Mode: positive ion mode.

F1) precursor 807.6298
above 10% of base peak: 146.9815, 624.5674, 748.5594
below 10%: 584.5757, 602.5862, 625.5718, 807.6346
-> A weak lead: SM 40:2;O2, C45H89N2O6P, [M+Na]+. Estimated probability 0.51. RT 1322 s.
Peak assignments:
- m/z 146.9815 C2H5NaO4P+
- m/z 748.5594 C42H80NNaO6P+ (loss of C3H9N)
- m/z 807.6346 C45H89N2NaO6P+ precursor

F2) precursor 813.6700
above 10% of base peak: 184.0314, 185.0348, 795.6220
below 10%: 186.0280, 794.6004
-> A weak lead: SM 42:3;O2, C47H91N2O6P, [M+H]+. What was isolated is the M+2 isotope of that ion. Estimated probability 0.55. RT 1324 s.

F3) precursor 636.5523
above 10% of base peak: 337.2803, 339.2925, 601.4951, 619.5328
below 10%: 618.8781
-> Reads as inorganic or metal-containing ion. Estimated probability 0.80. RT 1332 s.

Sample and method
Organism: Homo sapiens
MS platform: LTQ Velos ETD
Sample: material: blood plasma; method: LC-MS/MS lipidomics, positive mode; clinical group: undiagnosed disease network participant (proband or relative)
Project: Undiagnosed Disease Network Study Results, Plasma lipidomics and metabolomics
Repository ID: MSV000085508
